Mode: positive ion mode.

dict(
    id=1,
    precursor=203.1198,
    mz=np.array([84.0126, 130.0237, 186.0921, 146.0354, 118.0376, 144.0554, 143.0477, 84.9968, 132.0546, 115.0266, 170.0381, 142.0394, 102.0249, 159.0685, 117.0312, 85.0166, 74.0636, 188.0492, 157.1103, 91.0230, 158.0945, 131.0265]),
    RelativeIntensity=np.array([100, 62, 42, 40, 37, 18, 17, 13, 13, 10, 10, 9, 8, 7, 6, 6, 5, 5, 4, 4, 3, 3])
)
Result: Precursor loses NH3 to 186.0921. tR 0.6 min.

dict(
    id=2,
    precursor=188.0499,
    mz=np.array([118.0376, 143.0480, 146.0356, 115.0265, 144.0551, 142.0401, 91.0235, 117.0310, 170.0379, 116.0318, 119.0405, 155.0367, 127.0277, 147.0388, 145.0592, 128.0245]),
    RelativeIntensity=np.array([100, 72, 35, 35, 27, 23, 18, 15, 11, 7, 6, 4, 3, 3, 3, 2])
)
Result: Precursor loses H2O to 170.0379. tR 0.6 min.

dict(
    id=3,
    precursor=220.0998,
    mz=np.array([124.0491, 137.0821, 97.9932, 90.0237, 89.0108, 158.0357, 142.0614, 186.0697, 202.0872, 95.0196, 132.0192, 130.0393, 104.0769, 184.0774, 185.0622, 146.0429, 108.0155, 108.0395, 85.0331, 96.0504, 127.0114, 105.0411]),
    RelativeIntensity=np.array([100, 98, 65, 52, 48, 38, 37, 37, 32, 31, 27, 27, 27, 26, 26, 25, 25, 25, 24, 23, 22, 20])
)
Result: Precursor loses H2O + NH3 to 185.0622, 2 H2O to 184.0774. tR 0.6 min.

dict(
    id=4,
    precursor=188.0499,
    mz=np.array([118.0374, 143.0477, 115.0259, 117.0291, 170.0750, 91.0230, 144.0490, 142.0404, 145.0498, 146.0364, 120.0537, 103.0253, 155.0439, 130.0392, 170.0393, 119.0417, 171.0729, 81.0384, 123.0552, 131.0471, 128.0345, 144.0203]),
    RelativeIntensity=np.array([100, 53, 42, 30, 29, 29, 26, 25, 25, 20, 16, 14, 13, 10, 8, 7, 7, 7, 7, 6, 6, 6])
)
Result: Not annotated. tR 1.2 min.

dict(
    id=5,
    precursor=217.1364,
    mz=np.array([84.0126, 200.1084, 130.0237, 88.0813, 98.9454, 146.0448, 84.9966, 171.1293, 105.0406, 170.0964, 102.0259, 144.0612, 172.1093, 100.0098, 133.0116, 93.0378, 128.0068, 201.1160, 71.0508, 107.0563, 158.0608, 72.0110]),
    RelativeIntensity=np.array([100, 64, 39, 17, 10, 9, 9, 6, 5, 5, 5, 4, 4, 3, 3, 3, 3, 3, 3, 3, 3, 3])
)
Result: Precursor loses NH3 to 200.1084. tR 1.9 min.

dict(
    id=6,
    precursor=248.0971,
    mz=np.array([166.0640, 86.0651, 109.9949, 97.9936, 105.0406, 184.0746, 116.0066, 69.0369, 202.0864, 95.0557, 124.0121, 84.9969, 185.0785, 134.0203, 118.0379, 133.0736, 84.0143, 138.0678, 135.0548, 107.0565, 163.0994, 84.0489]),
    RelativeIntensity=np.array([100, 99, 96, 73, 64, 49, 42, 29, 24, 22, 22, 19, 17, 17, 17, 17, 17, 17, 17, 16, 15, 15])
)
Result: Unassigned. tR 2.5 min.

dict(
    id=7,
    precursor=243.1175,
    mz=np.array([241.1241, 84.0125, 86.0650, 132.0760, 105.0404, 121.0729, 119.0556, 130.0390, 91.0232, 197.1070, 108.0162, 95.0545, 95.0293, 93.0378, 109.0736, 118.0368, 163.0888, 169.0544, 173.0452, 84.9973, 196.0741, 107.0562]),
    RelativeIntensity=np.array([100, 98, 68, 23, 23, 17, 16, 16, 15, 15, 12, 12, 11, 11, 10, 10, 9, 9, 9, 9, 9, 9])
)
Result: Unknown. tR 2.5 min.

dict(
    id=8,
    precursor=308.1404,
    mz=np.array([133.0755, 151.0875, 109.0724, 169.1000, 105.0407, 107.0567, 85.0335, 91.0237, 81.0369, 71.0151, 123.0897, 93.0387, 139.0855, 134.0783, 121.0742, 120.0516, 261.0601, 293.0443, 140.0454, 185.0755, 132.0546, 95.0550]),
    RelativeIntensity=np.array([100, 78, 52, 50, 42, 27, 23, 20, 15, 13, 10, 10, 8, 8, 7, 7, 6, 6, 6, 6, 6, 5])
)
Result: Low-mass fragments fit 133.0755 C8H9N2+. tR 2.6 min.

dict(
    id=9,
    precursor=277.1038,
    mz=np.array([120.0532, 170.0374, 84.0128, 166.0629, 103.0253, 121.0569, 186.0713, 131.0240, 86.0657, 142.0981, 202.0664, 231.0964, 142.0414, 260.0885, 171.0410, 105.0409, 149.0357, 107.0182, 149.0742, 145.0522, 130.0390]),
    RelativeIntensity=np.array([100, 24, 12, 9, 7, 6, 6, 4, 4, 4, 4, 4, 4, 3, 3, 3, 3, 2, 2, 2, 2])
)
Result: Formula candidates: C10H17N2O7+ (43% of fragment height). tR 2.6 min.

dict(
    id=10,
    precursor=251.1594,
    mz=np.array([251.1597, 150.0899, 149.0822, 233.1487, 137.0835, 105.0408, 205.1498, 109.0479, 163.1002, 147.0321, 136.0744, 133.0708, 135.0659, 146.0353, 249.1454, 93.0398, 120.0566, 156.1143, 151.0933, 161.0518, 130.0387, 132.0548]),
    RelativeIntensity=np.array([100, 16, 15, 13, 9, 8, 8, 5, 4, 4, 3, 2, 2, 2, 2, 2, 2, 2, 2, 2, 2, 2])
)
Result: Precursor loses H2O to 233.1487. Low-mass fragments fit 132.0548 C7H6N3+. tR 2.7 min.

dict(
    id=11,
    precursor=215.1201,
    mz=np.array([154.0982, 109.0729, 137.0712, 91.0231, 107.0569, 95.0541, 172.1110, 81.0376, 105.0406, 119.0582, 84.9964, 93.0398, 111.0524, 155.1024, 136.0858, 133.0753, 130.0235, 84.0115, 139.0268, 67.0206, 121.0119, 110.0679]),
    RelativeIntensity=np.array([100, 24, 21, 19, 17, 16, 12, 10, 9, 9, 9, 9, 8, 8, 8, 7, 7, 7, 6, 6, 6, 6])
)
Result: Low-mass fragments fit 137.0712 C7H9N2O+. tR 2.7 min.

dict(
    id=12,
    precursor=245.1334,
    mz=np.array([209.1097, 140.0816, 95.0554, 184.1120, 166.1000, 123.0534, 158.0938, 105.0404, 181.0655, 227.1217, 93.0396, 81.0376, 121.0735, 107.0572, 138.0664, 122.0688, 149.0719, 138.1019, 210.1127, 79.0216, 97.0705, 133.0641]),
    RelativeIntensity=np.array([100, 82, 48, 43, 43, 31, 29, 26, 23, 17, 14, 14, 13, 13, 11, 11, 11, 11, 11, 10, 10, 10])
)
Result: Precursor loses H2O to 227.1217. tR 2.7 min.

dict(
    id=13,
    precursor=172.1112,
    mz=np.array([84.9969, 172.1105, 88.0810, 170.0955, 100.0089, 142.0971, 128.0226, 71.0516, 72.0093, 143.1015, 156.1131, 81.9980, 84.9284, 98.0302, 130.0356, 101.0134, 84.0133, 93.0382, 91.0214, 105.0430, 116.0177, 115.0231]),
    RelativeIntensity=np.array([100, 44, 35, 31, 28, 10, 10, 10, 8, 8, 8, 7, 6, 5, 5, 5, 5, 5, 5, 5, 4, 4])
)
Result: Low-mass fragments fit 170.0955 C12H12N+. tR 2.9 min.

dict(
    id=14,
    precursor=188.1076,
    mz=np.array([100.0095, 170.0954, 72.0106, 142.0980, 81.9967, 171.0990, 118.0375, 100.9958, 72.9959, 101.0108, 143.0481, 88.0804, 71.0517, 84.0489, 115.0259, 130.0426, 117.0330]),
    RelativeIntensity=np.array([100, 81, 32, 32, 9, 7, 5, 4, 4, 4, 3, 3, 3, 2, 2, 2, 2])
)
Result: Ion formula probably C12H14NO+. Much of the strong signal is not assigned to this ion. tR 2.9 min.

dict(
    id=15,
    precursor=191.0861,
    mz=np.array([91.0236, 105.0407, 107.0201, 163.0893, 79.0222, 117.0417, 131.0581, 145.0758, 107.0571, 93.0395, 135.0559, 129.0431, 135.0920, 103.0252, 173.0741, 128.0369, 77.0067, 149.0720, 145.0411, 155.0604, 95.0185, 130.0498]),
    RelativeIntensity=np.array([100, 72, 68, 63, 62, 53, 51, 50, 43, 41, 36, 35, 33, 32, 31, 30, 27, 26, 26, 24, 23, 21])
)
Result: Precursor loses H2O to 173.0741. tR 2.9 min.

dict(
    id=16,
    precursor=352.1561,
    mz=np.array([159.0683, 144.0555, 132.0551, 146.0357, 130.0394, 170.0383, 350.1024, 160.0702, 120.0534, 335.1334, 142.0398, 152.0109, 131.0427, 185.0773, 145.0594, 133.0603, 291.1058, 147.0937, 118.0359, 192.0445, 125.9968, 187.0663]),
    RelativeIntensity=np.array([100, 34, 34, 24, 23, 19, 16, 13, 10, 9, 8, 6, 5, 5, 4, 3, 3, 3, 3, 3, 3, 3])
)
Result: Low-mass fragments fit 144.0555 C8H6N3+, 132.0551 C7H6N3+, 130.0394 C7H4N3+. tR 3.1 min.

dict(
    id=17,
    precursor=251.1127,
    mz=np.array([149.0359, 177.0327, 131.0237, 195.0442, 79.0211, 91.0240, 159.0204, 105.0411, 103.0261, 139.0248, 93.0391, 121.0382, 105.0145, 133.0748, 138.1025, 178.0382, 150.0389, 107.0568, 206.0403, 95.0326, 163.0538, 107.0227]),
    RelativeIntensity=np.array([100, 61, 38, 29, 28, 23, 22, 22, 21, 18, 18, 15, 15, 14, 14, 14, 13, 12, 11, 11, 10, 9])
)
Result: Low-mass fragments fit 138.1025 C7H12N3+. tR 3.5 min.

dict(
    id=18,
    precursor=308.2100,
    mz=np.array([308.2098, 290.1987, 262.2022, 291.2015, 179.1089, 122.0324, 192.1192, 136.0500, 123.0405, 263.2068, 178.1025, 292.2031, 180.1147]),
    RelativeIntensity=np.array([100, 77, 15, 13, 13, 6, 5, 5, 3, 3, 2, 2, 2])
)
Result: Precursor loses H2O to 290.1987. Formula candidates: C13H31N3O3P+ (36% of fragment height). tR 3.5 min.

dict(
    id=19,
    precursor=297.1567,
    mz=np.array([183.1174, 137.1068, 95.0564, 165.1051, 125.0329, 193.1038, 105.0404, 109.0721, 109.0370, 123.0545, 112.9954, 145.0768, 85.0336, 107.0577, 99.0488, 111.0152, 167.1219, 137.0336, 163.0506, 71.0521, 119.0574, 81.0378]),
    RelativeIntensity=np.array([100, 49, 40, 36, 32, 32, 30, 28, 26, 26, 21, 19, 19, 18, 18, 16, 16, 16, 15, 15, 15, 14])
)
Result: Low-mass fragments fit 137.1068 C8H13N2+. tR 3.6 min.

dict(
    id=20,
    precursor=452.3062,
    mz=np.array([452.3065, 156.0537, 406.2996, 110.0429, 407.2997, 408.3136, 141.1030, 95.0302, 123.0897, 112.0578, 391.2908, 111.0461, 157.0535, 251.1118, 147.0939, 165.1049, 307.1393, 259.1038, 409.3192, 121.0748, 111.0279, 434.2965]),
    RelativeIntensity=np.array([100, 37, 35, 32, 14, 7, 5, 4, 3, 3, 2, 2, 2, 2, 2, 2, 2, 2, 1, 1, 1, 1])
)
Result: Precursor loses CO2 to 408.3136, CH2O2 to 406.2996. Low-mass fragments fit 141.1030 C7H13N2O+. tR 3.8 min.

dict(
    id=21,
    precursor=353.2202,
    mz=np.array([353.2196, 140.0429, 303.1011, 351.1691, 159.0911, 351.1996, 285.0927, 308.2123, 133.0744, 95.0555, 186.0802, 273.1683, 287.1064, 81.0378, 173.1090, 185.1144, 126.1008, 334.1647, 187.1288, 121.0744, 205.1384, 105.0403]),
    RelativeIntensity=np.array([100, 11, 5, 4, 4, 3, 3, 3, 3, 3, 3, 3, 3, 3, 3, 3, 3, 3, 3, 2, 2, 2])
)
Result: Ion formula probably C20H30N2NaO2+. This scan alone may not settle the call. tR 3.8 min.

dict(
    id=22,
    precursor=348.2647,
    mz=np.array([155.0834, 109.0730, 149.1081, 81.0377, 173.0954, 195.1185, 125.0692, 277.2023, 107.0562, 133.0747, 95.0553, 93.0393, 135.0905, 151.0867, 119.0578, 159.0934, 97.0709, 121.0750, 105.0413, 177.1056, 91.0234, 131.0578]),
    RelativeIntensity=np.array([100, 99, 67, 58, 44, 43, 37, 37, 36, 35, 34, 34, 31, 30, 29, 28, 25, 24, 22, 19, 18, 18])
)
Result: Ion formula probably C20H34N3O2+. Another ion of the same compound would help confirm this. Much of the strong signal is not assigned to this ion. tR 3.8 min.

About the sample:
Organism: Chlorophyllum brunneum
MS platform: impact HD
Extract: methanol
Setting: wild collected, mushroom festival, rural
Material: mushroom fruiting body tissue
Title: Mount Pisgah Mushrooms 2019 Samples
MassIVE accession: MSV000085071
